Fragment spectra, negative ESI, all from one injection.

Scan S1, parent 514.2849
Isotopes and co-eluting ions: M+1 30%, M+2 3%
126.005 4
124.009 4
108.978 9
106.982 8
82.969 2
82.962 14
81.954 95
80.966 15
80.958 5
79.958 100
[M-H]- of C26H45NO7S; probably Taurocholic acid, CC(CCC(=O)NCCS(=O)(=O)O)C1CCC2C3C(O)CC4CC(O)CCC4(C)C3CC(O)C12C or a near isomer. Likely class: Steroids and steroid derivatives. Confidence 0.76. Eluted at 5.7 min. Energy setting: 53.
Candidates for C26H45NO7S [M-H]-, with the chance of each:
0.07 taurohyocholic acid, CC(CCC(=O)NCCS(=O)(=O)O)C1CCC2C3C(O)C(O)C4CC(O)CCC4(C)C3CCC12C
0.06 Taurocholic acid, CC(CCC(=O)NCCS(=O)(=O)O)C1CCC2C3C(O)CC4CC(O)CCC4(C)C3CC(O)C12C
0.04 CC(CCC(=O)NCCS(=O)(=O)O)C1CCC2C3(O)CCC4CC(O)CCC4(C)C3CC(O)C12C
0.83 something else
Annotated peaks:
m/z 126.005 CH4NO6-
m/z 108.978 CHO6-
m/z 80.966 HO3S-

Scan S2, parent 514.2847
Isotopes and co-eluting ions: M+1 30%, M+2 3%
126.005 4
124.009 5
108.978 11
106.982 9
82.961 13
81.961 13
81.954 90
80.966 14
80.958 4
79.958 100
[M-H]- of C26H45NO7S; probably Taurocholic acid, CC(CCC(=O)NCCS(=O)(=O)O)C1CCC2C3C(O)CC4CC(O)CCC4(C)C3CC(O)C12C or a near isomer. Confidence 0.76. Eluted at 5.7 min. Energy setting: 53.
Candidates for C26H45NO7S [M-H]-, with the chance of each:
0.07 taurohyocholic acid, CC(CCC(=O)NCCS(=O)(=O)O)C1CCC2C3C(O)C(O)C4CC(O)CCC4(C)C3CCC12C
0.06 Taurocholic acid, CC(CCC(=O)NCCS(=O)(=O)O)C1CCC2C3C(O)CC4CC(O)CCC4(C)C3CC(O)C12C
0.04 CC(CCC(=O)NCCS(=O)(=O)O)C1CCC2C3(O)CCC4CC(O)CCC4(C)C3CC(O)C12C
0.83 something else
Annotated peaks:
m/z 126.005 CH4NO6-
m/z 108.978 CHO6-
m/z 80.966 HO3S-

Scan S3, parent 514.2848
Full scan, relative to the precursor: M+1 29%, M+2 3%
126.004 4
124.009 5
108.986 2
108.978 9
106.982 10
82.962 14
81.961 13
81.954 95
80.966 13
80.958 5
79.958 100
[M-H]- of C26H45NO7S; probably Taurocholic acid, CC(CCC(=O)NCCS(=O)(=O)O)C1CCC2C3C(O)CC4CC(O)CCC4(C)C3CC(O)C12C or a near isomer. Eluted at 5.3 min. Energy setting: 53.

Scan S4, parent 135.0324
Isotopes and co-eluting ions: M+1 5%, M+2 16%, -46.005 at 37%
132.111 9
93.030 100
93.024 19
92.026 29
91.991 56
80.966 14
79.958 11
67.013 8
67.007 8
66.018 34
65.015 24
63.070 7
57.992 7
Tentative composition C5H3N4O-. Much of the strong signal is not assigned to this ion. Eluted at 4.4 min. Energy setting: 53.

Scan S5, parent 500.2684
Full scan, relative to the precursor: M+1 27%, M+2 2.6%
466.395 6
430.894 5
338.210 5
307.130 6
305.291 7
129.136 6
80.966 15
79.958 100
Tentative composition C25H42NO7S-. Confidence 0.69. Eluted at 5.9 min. Energy setting: 53.
Candidates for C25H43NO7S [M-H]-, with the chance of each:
0.17 CC(CC(=O)NCCS(=O)(=O)O)C1CCC2C3C(O)CC4CC(O)CCC4(C)C3CC(O)C12C
0.05 COC(=O)CCC(C)C1CCC2C3C(NS(=O)(=O)O)CC4CC(O)CCC4(C)C3CC(O)C12C
0.03 CCCCCCCCCCCCC(OC(=O)NCCCS(=O)(=O)O)c1ccc(OC)c(OC)c1
0.75 something else
Annotated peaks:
m/z 80.966 HO3S-

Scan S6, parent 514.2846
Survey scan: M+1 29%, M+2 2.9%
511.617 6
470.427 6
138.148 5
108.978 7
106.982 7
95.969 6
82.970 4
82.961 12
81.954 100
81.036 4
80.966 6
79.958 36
Tentative composition C26H44NO7S-. Much of the strong signal is not assigned to this ion. Eluted at 5.2 min. Energy setting: 53.

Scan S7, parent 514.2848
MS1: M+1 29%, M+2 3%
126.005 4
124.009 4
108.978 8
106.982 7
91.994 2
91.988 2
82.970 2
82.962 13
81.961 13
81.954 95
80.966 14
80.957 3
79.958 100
[M-H]- of C26H45NO7S; probably Taurocholic acid, CC(CCC(=O)NCCS(=O)(=O)O)C1CCC2C3C(O)CC4CC(O)CCC4(C)C3CC(O)C12C or a near isomer. Much of the strong signal is not assigned to this ion. Eluted at 5.3 min. Energy setting: 53.

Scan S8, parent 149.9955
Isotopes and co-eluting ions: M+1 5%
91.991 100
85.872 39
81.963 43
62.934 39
Likely inorganic or metal-containing ion. Confidence 0.65. Eluted at 5.7 min. Energy setting: 53.

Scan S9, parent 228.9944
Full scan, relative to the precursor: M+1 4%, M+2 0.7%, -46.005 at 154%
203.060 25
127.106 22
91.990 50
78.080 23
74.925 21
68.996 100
The ion is C4H3F6O4-. A better scan would help confirm this. Eluted at 3.9 min. Energy setting: 53.

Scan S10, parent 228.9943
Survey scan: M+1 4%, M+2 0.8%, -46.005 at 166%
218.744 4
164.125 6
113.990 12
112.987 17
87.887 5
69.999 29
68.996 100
The ion is C4H3F6O4-. A better scan would help confirm this. Confidence 0.97. Eluted at 4.2 min. Energy setting: 53.
Annotated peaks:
m/z 68.996 CF3-

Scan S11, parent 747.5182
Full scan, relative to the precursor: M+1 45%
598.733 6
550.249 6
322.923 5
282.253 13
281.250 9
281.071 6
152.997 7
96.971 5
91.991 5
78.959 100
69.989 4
Likely the lipid PA 36:1 (C39H75O8P, [M+HCOO]-). A better scan would help confirm this. Confidence 0.75. Eluted at 4.5 min. Energy setting: 53.
Annotated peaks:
m/z 281.250 C18H33O2-
m/z 152.997 C3H6O5P-
m/z 96.971 H2O4P-
m/z 78.959 O3P-

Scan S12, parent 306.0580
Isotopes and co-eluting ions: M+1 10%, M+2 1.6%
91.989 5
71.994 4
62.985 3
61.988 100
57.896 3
Ranked ion formulas (unconfirmed): C9H12N3O9-, score 0.61; C15H10F2NO4-, score 0.14. Eluted at 5.1 min. Energy setting: 53.

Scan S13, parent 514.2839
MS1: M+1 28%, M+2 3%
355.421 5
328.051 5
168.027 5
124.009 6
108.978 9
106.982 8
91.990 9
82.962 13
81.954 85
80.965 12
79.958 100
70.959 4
[M-H]- of C26H45NO7S; probably Taurocholic acid, CC(CCC(=O)NCCS(=O)(=O)O)C1CCC2C3C(O)CC4CC(O)CCC4(C)C3CC(O)C12C or a near isomer. Confidence 0.75. Eluted at 4.8 min. Energy setting: 53.
Candidates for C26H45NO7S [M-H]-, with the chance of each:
0.07 taurohyocholic acid, CC(CCC(=O)NCCS(=O)(=O)O)C1CCC2C3C(O)C(O)C4CC(O)CCC4(C)C3CCC12C
0.06 Taurocholic acid, CC(CCC(=O)NCCS(=O)(=O)O)C1CCC2C3C(O)CC4CC(O)CCC4(C)C3CC(O)C12C
0.04 CC(CCC(=O)NCCS(=O)(=O)O)C1CCC2C3(O)CCC4CC(O)CCC4(C)C3CC(O)C12C
0.83 something else
Annotated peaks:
m/z 108.978 CHO6-
m/z 80.965 HO3S-

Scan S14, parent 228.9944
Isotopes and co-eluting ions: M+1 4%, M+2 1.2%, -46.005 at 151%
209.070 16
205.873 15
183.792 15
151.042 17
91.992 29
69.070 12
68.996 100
The ion is C4H3F6O4-. A better scan would help confirm this. Confidence 0.97. Eluted at 5.2 min. Energy setting: 53.
Annotated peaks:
m/z 68.996 CF3-

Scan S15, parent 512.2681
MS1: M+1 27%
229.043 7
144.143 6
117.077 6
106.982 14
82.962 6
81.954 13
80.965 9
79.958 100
Ion C26H42NO7S-, likely [M-H]- of C26H43NO7S; structure open. Likely class: Steroids and steroid derivatives. Confidence 0.89. Eluted at 3.7 min. Energy setting: 53.
Candidates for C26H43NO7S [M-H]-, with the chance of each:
0.15 CC(C=CC(=O)NCCS(=O)(=O)O)C1CCC2C3C(O)C(O)C4CC(O)CCC4(C)C3CCC12C
0.03 CC(CCC(=O)NCCS(=O)(=O)O)C1CCC2C3C(O)C=C4CC(O)CCC4(C)C3CC(O)C12C (in silico)
0.82 something else
Annotated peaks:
m/z 80.965 HO3S-

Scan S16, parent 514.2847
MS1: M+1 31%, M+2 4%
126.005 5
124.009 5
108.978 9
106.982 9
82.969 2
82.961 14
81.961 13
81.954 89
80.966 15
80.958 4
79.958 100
[M-H]- of C26H45NO7S; probably Taurocholic acid, CC(CCC(=O)NCCS(=O)(=O)O)C1CCC2C3C(O)CC4CC(O)CCC4(C)C3CC(O)C12C or a near isomer. Much of the strong signal is not assigned to this ion. Eluted at 5.9 min. Energy setting: 53.

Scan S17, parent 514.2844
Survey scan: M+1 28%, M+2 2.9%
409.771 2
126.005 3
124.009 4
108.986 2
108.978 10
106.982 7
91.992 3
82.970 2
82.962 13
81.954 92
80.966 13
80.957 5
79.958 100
[M-H]- of C26H45NO7S; probably Taurocholic acid, CC(CCC(=O)NCCS(=O)(=O)O)C1CCC2C3C(O)CC4CC(O)CCC4(C)C3CC(O)C12C or a near isomer. Confidence 0.76. Eluted at 5.2 min. Energy setting: 53.
Candidates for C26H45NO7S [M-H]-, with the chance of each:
0.07 taurohyocholic acid, CC(CCC(=O)NCCS(=O)(=O)O)C1CCC2C3C(O)C(O)C4CC(O)CCC4(C)C3CCC12C
0.06 Taurocholic acid, CC(CCC(=O)NCCS(=O)(=O)O)C1CCC2C3C(O)CC4CC(O)CCC4(C)C3CC(O)C12C
0.04 CC(CCC(=O)NCCS(=O)(=O)O)C1CCC2C3(O)CCC4CC(O)CCC4(C)C3CC(O)C12C
0.83 something else
Annotated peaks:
m/z 108.978 CHO6-
m/z 80.966 HO3S-

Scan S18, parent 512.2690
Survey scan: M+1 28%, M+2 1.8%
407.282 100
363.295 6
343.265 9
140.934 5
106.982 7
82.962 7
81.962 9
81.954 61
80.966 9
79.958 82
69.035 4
Tentative composition C26H42NO7S-. Likely class: Steroids and steroid derivatives. Confidence 0.60. Eluted at 4.3 min. Energy setting: 53.
Candidates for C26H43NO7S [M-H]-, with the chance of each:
0.13 CC(CCC(=O)O)C1CCC2C3C(O)CC4CC(OC(=O)NS(C)=O)CCC4(C)C3CC(O)C12C (in silico)
0.87 something else
Annotated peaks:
m/z 407.282 C24H39O5-
m/z 343.265 C23H35O2-
m/z 80.966 HO3S-
m/z 69.035 C4H5O-

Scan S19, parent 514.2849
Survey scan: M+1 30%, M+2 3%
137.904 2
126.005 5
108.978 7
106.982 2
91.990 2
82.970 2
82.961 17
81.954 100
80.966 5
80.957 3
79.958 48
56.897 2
Tentative composition C26H44NO7S-. Much of the strong signal is not assigned to this ion. Eluted at 5.6 min. Energy setting: 53.

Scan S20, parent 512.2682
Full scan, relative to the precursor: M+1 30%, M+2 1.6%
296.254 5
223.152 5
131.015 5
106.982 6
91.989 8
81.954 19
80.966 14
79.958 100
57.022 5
Ion C26H42NO7S-, likely [M-H]- of C26H43NO7S; structure open. Confidence 0.89. Eluted at 3.9 min. Energy setting: 53.
Candidates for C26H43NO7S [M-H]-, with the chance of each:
0.15 CC(C=CC(=O)NCCS(=O)(=O)O)C1CCC2C3C(O)C(O)C4CC(O)CCC4(C)C3CCC12C
0.03 CC(CCC(=O)NCCS(=O)(=O)O)C1CCC2C3C(O)C=C4CC(O)CCC4(C)C3CC(O)C12C (in silico)
0.82 something else
Annotated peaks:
m/z 223.152 C14H23S-
m/z 106.982 C2H3O3S-
m/z 80.966 HO3S-

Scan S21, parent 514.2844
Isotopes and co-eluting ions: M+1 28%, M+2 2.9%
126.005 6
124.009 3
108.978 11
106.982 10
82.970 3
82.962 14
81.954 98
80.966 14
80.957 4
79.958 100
[M-H]- of C26H45NO7S; probably Taurocholic acid, CC(CCC(=O)NCCS(=O)(=O)O)C1CCC2C3C(O)CC4CC(O)CCC4(C)C3CC(O)C12C or a near isomer. Confidence 0.76. Eluted at 5.2 min. Energy setting: 53.
Candidates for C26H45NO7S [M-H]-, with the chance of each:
0.07 taurohyocholic acid, CC(CCC(=O)NCCS(=O)(=O)O)C1CCC2C3C(O)C(O)C4CC(O)CCC4(C)C3CCC12C
0.06 Taurocholic acid, CC(CCC(=O)NCCS(=O)(=O)O)C1CCC2C3C(O)CC4CC(O)CCC4(C)C3CC(O)C12C
0.04 CC(CCC(=O)NCCS(=O)(=O)O)C1CCC2C3(O)CCC4CC(O)CCC4(C)C3CC(O)C12C
0.83 something else
Annotated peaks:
m/z 126.005 CH4NO6-
m/z 108.978 CHO6-
m/z 80.966 HO3S-

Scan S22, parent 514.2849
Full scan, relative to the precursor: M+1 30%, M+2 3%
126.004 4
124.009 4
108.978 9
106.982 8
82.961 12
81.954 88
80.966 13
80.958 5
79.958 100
[M-H]- of C26H45NO7S; probably Taurocholic acid, CC(CCC(=O)NCCS(=O)(=O)O)C1CCC2C3C(O)CC4CC(O)CCC4(C)C3CC(O)C12C or a near isomer. Confidence 0.76. Eluted at 5.7 min. Energy setting: 53.
Candidates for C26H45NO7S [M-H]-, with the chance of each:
0.07 taurohyocholic acid, CC(CCC(=O)NCCS(=O)(=O)O)C1CCC2C3C(O)C(O)C4CC(O)CCC4(C)C3CCC12C
0.06 Taurocholic acid, CC(CCC(=O)NCCS(=O)(=O)O)C1CCC2C3C(O)CC4CC(O)CCC4(C)C3CC(O)C12C
0.04 CC(CCC(=O)NCCS(=O)(=O)O)C1CCC2C3(O)CCC4CC(O)CCC4(C)C3CC(O)C12C
0.83 something else
Annotated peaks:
m/z 108.978 CHO6-
m/z 80.966 HO3S-

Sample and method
Species: Mus musculus
Acquired on: Thermo Q Exactive Orbitrap
Time: 4 h after injection
Treatment: intracerebroventricular leptin
Material: duodenum intestinal content
Dose: 3 µg per mouse
This injection: treatment group: Leptin; sample source: Intestinal content
Title: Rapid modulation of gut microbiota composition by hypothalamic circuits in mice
